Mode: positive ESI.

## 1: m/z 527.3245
tall (over 50%): 527.323 [C26H48NaO9+ (precursor)]; 381.264; 357.189; 211.132. medium (10 to 50%): 382.267; 358.192. short (up to 10%): 415.237 [C21H35O8+]; 331.139; 317.142; 287.117; 263.105; 245.113; 187.055; 169.045.
Call: [M+Na]+ of C26H48O9; probably Rha-C10-C10, CCCCCCCC(CC(=O)O)OC(=O)CC(CCCCCCC)OC1OC(C)C(O)C(O)C1O or a near isomer. Elutes at 5.2 min.
Structure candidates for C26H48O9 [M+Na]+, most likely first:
  Rha-C10-C10, CCCCCCCC(CC(=O)O)OC(=O)CC(CCCCCCC)OC1OC(C)C(O)C(O)C1O, p=77%
  not listed, p=23%

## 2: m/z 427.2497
tall (over 50%): 427.245 [C24H36NaO5+ (precursor)]; 325.180. medium (10 to 50%): 326.178. short (up to 10%): 388.171; 327.197 [C21H27O3+]; 289.014; 212.155; 173.130; 159.118 [C12H15+]; 156.101; 146.097; 144.093; 117.065; 106.074.
Call: Tentatively lovastatin, CCC(C)C(=O)OC1CC(C)C=C2C=CC(C)C(CCC3CC(O)CC(=O)O3)C21 or a related isomer (C24H36O5, [M+Na]+). Class: Lactones. Elutes at 5.0 min.
Structure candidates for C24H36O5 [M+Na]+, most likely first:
  lovastatin, CCC(C)C(=O)OC1CC(C)C=C2C=CC(C)C(CCC3CC(O)CC(=O)O3)C21, p=26%
  CC1C=C2C=CC(C)C(CCC3CC(O)CC(=O)O3)C2C(OC(=O)C(C)(C)C)C1, p=10%
  CCCCC(=O)OC1CC(C)C=C2C=CC(C)C(CCC3CC(O)CC(=O)O3)C21, p=7%
  CC(C)CC(=O)OC1CC(C)C=C2C=CC(C)C(CCC3CC(O)CC(=O)O3)C21, p=4%
  CCC(C)C(=O)OC1CC(C)C=C2C=C(C)CC(CCC3CC(O)CC(=O)O3)C21, p=3%
  not listed, p=50%

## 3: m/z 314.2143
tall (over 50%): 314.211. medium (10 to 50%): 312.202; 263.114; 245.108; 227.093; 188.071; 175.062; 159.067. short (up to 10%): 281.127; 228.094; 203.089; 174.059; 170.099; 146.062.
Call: Best ion formula, uncertain: C20H28NO2+. Elutes at 5.1 min.

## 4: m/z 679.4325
tall (over 50%): 199.169 [C12H23O2+]; 181.159 [C12H21O+]; 171.139 [C10H19O2+]; 153.128 [C10H17O+]. medium (10 to 50%): 293.124 [C12H21O8+]; 275.117; 239.091 [C12H15O5+]; 163.149 [C12H19+]; 135.117 [C10H15+]. short (up to 10%): 189.146 [C10H21O3+]; 171.065 [C8H11O4+]; 154.133; 111.045 [C6H7O2+]; 85.030 [C4H5O2+].
Call: Tentatively CCCCCCCCCC(CC(=O)OC(CCCCCCC)CC(=O)O)OC1OC(C)C(O)C(O)C1OC1OC(C)C(O)C(O)C1O or a related isomer (C34H62O13, [M+H]+). Class: Fatty Acyls. Elutes at 5.4 min.
Structure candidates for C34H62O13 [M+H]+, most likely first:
  CCCCCCCCCC(CC(=O)OC(CCCCCCC)CC(=O)O)OC1OC(C)C(O)C(O)C1OC1OC(C)C(O)C(O)C1O, p=18%
  CCCCCCCCCC(CC(=O)O)OC(=O)CC(CCCCCCC)OC1OC(C)C(O)C(O)C1OC1OC(C)C(O)C(O)C1O, p=14%
  not listed, p=68%

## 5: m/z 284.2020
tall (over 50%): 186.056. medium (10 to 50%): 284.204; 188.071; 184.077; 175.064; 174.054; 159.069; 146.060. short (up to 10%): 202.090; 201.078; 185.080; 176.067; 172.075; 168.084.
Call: Likely calcium adduct ion: CaC13H30N3O+. Elutes at 4.7 min.

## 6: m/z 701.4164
tall (over 50%): 701.407 [C34H62NaO13+ (precursor)]; 409.291; 315.106. medium (10 to 50%): 555.349 [C28H52NaO9+]; 503.244; 410.293; 239.155. short (up to 10%): 556.364; 531.275; 333.124; 263.039; 211.138; 111.043; 85.032.
Call: Tentatively CCCCCCCCCC(CC(=O)O)OC(=O)CC(CCCCCCC)OC1OC(C)C(O)C(O)C1OC1OC(C)C(O)C(O)C1O or a related isomer (C34H62O13, [M+Na]+). Elutes at 5.4 min.
Structure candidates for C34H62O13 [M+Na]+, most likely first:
  CCCCCCCCCC(CC(=O)O)OC(=O)CC(CCCCCCC)OC1OC(C)C(O)C(O)C1OC1OC(C)C(O)C(O)C1O, p=38%
  not listed, p=62%

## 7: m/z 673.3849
tall (over 50%): 673.378 [C32H58NaO13+ (precursor)]. medium (10 to 50%): 527.321; 503.245; 382.264; 381.258 [C20H38NaO5+]; 315.106; 211.135 [C12H19O3+]. short (up to 10%): 427.253 [C19H39O10+]; 409.168; 357.179; 333.122; 317.126; 316.103; 245.032.
Call: Tentatively Rha-Rha-C10-C10, CCCCCCCC(CC(=O)O)OC(=O)CC(CCCCCCC)OC1OC(C)C(O)C(O)C1OC1OC(C)C(O)C(O)C1O or a related isomer (C32H58O13, [M+Na]+). Class: Fatty Acyls. Elutes at 4.9 min.
Structure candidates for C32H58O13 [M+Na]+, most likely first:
  Rha-Rha-C10-C10, CCCCCCCC(CC(=O)O)OC(=O)CC(CCCCCCC)OC1OC(C)C(O)C(O)C1OC1OC(C)C(O)C(O)C1O, p=62%
  CCCCCCCC(CC(=O)O)OC(=O)CC(CCCCCCC)OC1OC(C)C(O)C(OC2OC(C)C(O)C(O)C2O)C1O, p=6%
  CCCCCCCC(CC(=O)O)OC(=O)CC(CCCCCCC)OC1(OC2OC(C)C(O)C(O)C2O)COC(C)C(O)C1O, p=5%
  CCCCCC(C)C(CC(=O)O)OC(=O)CC(OC1OC(C)C(O)C(O)C1OC1OC(C)C(O)C(O)C1O)C(C)CCCCC, p=4%
  not listed, p=23%

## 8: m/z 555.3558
tall (over 50%): 555.356 [C28H52NaO9+ (precursor)]; 553.338; 409.296; 357.187. medium (10 to 50%): 410.290; 408.274; 407.276 [C22H40NaO5+]; 385.223; 383.214; 358.194; 237.142; 212.134; 211.130 [C10H20NaO3+]; 198.099.
Call: Likely formula C28H52O9 ([M+Na]+, ion C28H52NaO9+). A better scan would help confirm this. Elutes at 5.6 min.
Structure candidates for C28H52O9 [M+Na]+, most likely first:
  CCCCCCCCCC(CC(=O)O)OC(=O)CC(CCCCCCC)OC1OC(C)C(O)C(O)C1O, p=30%
  CCCCCCCCCC(CC(=O)OC(CCCCCCC)CC(=O)O)OC1OC(C)C(O)C(O)C1O, p=10%
  not listed, p=60%

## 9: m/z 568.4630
tall (over 50%): 368.353 [C23H46NO2+]. medium (10 to 50%): 568.455 [C33H62NO6+ (precursor)]; 369.360; 312.305; 311.297 [C20H39O2+]; 124.126; 123.115 [C9H15+]. short (up to 10%): 451.317; 421.280; 394.371 [C25H48NO2+]; 370.346; 341.162; 288.191; 284.176.
Call: Best ion formula, uncertain: C33H62NO6+. A better scan would help confirm this. Elutes at 5.9 min.
Structure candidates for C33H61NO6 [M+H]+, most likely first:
  CCCCCCCCCCCCCCCCCC(=O)OCCN1C(C)(C)CC(OC(=O)CCC(=O)O)CC1(C)C (in silico), p=13%
  not listed, p=87%

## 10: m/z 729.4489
tall (over 50%): 729.445 [C36H66NaO13+ (precursor)]. medium (10 to 50%): 583.390 [C32H55O9+]; 531.263; 437.326; 389.101; 333.120 [C14H21O9+]; 315.103; 273.147; 241.060; 239.162. short (up to 10%): 391.090; 291.164; 263.034; 129.053.
Call: Likely formula C36H66O13 ([M+Na]+, ion C36H66NaO13+). A better scan would help confirm this. Elutes at 5.9 min.
Structure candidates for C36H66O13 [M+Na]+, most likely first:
  CCCCCCCCCCCC(CC(=O)OC(CCCCCCC)CC(=O)O)OC1OC(C)C(O)C(O)C1OC1OC(C)C(O)C(O)C1O (in silico), p=14%
  not listed, p=86%

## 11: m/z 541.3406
tall (over 50%): 541.337 [C27H50NaO9+ (precursor)]; 225.150 [C13H21O3+]. medium (10 to 50%): 395.279; 371.210 [C19H31O7+]; 357.189; 341.332; 340.325; 315.165 [C12H27O9+]; 283.264 [C18H35O2+]; 245.025; 211.130 [C10H20NaO3+]; 123.116. short (up to 10%): 270.184; 245.105.
Call: Likely formula C27H50O9 ([M+Na]+, ion C27H50NaO9+). A better scan would help confirm this. Elutes at 5.5 min.
Structure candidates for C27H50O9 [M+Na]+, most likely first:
  CCCCCCCCC(CC(=O)OC(CCCCCCC)CC(=O)O)OC1OC(C)C(O)C(O)C1O, p=5%
  CCCCCCCCC(CC(=O)O)OC(=O)CC(CCCCCCC)OC1OC(C)C(O)C(O)C1O (in silico), p=5%
  not listed, p=90%

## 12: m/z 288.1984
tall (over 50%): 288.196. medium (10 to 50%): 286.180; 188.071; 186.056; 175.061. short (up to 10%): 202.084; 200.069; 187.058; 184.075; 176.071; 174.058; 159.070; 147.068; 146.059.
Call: Likely calcium adduct ion: CaC17H30N+. Elutes at 5.7 min.

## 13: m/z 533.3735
tall (over 50%): 153.128 [C10H17O+]; 95.083. medium (10 to 50%): 531.389; 233.871; 179.144 [C12H19O+]; 172.142; 171.138 [C10H19O2+]; 161.132 [C12H17+]; 154.129; 138.135; 137.133 [C10H17+]; 135.118 [C10H15+]; 105.072; 97.066 [C6H9O+].
Call: Likely formula C28H52O9 ([M+H]+, ion C28H53O9+). A better scan would help confirm this. Elutes at 5.4 min.
Structure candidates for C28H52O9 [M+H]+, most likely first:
  CCCCCCCCCC(CC(=O)O)OC(=O)CC(CCCCCCC)OC1OC(C)C(O)C(O)C1O, p=31%
  CCCCCCCCCC(CC(=O)OC(CCCCCCC)CC(=O)O)OC1OC(C)C(O)C(O)C1O, p=22%
  not listed, p=47%

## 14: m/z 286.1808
tall (over 50%): 286.181 [C18H24NO2+ (precursor)]; 186.055 [C11H8NO2+]. medium (10 to 50%): 188.072 [C11H10NO2+ loss of C7H14]; 175.063. short (up to 10%): 226.099; 201.076; 200.068 [C12H10NO2+ loss of C6H14]; 189.975; 187.058; 174.057 [C10H8NO2+]; 172.086; 147.075; 130.061; 93.026.
Call: Likely formula C18H23NO2 ([M+H]+, ion C18H24NO2+). Class: Quinolines and derivatives. A better scan would help confirm this. Elutes at 5.9 min.
Structure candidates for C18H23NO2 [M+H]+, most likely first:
  1-hydroxy-2-(non-1-en-1-yl)quinolin-4-one, CCCCCCCC=Cc1cc(=O)c2ccccc2n1O, p=28%
  CCCCCCCC=Cc1[nH]c2ccccc2c(=O)c1O (in silico), p=10%
  not listed, p=62%

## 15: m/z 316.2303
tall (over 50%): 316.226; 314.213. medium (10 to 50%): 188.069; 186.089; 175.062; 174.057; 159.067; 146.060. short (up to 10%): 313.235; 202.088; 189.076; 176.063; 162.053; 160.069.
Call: Likely formula C20H29NO2 ([M+H]+, ion C20H30NO2+). Elutes at 5.0 min.

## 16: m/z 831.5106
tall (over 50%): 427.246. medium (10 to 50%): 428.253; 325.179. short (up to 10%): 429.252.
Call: Best ion formula, uncertain: C48H72NaO10+. This ion alone may not settle the call. Elutes at 5.0 min.

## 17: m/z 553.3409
tall (over 50%): 553.334 [C28H50NaO9+ (precursor)]; 357.188. medium (10 to 50%): 409.294; 408.273; 407.280; 358.191; 305.122; 211.130 [C10H20NaO3+]. short (up to 10%): 263.047; 245.033; 212.130; 203.022; 177.009; 169.046 [C6H10NaO4+].
Call: Likely formula C28H50O9 ([M+Na]+, ion C28H50NaO9+). A better scan would help confirm this. Elutes at 5.6 min.
Structure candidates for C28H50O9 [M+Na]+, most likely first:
  CCCCCCC=CCC(CC(=O)OC(CCCCCCC)CC(=O)O)OC1OC(C)C(O)C(O)C1O, p=15%
  CCCCCCCC=CC(CC(=O)O)OC(=O)CC(CCCCCCC)OC1OC(C)C(O)C(O)C1O (in silico), p=5%
  not listed, p=80%

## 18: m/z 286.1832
tall (over 50%): 286.182 [C18H24NO2+ (precursor)]. medium (10 to 50%): 188.068 [C11H10NO2+ loss of C7H14]; 186.055 [C11H8NO2+]; 175.063; 147.071. short (up to 10%): 284.336; 214.090; 203.083; 202.087 [C12H12NO2+ loss of C6H12]; 201.077; 176.070 [C10H10NO2+]; 174.064; 172.075 [C11H10NO+]; 146.060 [C9H8NO+].
Call: Likely formula C18H23NO2 ([M+H]+, ion C18H24NO2+). Class: Quinolines and derivatives. A better scan would help confirm this. Elutes at 5.3 min.
Structure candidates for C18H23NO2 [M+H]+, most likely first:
  1-hydroxy-2-(non-1-en-1-yl)quinolin-4-one, CCCCCCCC=Cc1cc(=O)c2ccccc2n1O, p=25%
  CCCCCCCC=Cc1[nH]c2ccccc2c(=O)c1O (in silico), p=9%
  not listed, p=66%

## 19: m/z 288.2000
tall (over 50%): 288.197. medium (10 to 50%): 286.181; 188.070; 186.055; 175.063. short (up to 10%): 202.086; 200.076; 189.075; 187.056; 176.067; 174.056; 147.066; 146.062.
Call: Likely calcium adduct ion: CaC17H30N+. Elutes at 4.8 min.

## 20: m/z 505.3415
tall (over 50%): 153.129 [C10H17O+]. medium (10 to 50%): 401.174; 221.142; 203.091 [C9H15O5+]; 193.958; 171.136 [C10H19O2+]; 154.132; 135.116 [C10H15+]. short (up to 10%): 392.098; 215.127 [C11H19O4+]; 115.073; 111.115; 107.087 [C8H11+]; 83.086 [C6H11+].
Call: Tentatively Rha-C10-C10, CCCCCCCC(CC(=O)O)OC(=O)CC(CCCCCCC)OC1OC(C)C(O)C(O)C1O or a related isomer (C26H48O9, [M+H]+). Elutes at 4.9 min.
Structure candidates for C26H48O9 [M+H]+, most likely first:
  Rha-C10-C10, CCCCCCCC(CC(=O)O)OC(=O)CC(CCCCCCC)OC1OC(C)C(O)C(O)C1O, p=34%
  CCCCCCCCCCCC(CC(=O)OC(CCC)CC(=O)O)OC1OC(C)C(O)C(O)C1O, p=5%
  not listed, p=61%

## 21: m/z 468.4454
tall (over 50%): 368.355 [C23H46NO2+]; 311.296 [C20H39O2+]. medium (10 to 50%): 468.440 [C29H58NO3+ (precursor)]; 412.372; 369.353 [C27H45+ loss of C2H13NO3]; 328.322 [C20H42NO2+]; 312.297; 102.092 [C5H12NO+]. short (up to 10%): 394.374; 329.328; 313.301; 99.084; 86.067; 81.076.
Call: Best ion formula, uncertain: C29H58NO3+. A better scan would help confirm this. Elutes at 5.8 min.

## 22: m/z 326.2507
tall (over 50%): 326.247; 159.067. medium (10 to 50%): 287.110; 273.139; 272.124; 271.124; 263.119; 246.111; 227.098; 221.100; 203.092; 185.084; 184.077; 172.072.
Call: Best ion formula, uncertain: C22H32NO+. A better scan would help confirm this. Elutes at 5.6 min.

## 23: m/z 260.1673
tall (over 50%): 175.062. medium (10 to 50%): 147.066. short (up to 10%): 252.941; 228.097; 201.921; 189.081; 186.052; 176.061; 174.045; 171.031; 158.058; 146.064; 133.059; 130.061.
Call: Likely calcium adduct ion: CaC15H26N+. Elutes at 5.4 min.

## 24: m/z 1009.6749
tall (over 50%): 171.139 [C10H19O2+]. medium (10 to 50%): 359.279 [C20H39O5+]; 341.269 [C20H37O4+]; 293.123 [C12H21O8+]; 189.149 [C10H21O3+]; 172.141; 153.128 [C10H17O+]. short (up to 10%): 360.284; 275.113; 239.092 [C12H15O5+]; 154.131; 135.118 [C10H15+].
Call: Tentatively Rha-C10-C10, CCCCCCCC(CC(=O)O)OC(=O)CC(CCCCCCC)OC1OC(C)C(O)C(O)C1O or a related isomer (C26H48O9, [2M+H]+). Class: Fatty Acyls. This ion alone may not settle the call. Elutes at 5.3 min.

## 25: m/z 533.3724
tall (over 50%): 181.159 [C12H21O+]; 163.148 [C12H19+]; 153.128 [C10H17O+]. medium (10 to 50%): 199.170 [C12H23O2+]; 182.162; 171.138 [C10H19O2+]; 135.118 [C10H15+]; 97.068. short (up to 10%): 189.152; 172.142; 164.152; 154.127; 136.118; 95.086 [C7H11+].
Call: Tentatively CCCCCCCCCC(CC(=O)OC(CCCCCCC)CC(=O)O)OC1OC(C)C(O)C(O)C1O or a related isomer (C28H52O9, [M+H]+). Class: Fatty Acyls. Elutes at 5.8 min.
Structure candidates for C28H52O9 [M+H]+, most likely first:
  CCCCCCCCCC(CC(=O)OC(CCCCCCC)CC(=O)O)OC1OC(C)C(O)C(O)C1O, p=26%
  CCCCCCCCCC(CC(=O)O)OC(=O)CC(CCCCCCC)OC1OC(C)C(O)C(O)C1O, p=18%
  not listed, p=56%

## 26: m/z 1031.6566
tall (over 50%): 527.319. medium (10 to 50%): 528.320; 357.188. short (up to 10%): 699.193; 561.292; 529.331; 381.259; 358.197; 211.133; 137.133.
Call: The ion is C52H96NaO18+. Much of the strong signal is not assigned to this ion. Elutes at 5.3 min.

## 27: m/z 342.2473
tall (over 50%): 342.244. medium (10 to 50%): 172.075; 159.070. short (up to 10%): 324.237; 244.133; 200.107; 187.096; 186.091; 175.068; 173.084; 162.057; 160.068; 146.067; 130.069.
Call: The ion is C22H32NO2+. A better scan would help confirm this. Elutes at 5.2 min.

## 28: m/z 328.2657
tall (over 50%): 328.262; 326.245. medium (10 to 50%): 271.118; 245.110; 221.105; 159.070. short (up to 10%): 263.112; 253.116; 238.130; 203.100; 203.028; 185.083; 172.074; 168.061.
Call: Best ion formula, uncertain: C22H34NO+. A better scan would help confirm this. Elutes at 5.5 min.

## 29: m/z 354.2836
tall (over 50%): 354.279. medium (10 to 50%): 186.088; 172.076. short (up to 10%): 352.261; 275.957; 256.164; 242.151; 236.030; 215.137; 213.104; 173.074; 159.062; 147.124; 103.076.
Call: Best ion formula, uncertain: C24H36NO+. A better scan would help confirm this. Elutes at 5.8 min.

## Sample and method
Sample origin: Pseudomonas aeruginosa
MS platform: microTOF LC
This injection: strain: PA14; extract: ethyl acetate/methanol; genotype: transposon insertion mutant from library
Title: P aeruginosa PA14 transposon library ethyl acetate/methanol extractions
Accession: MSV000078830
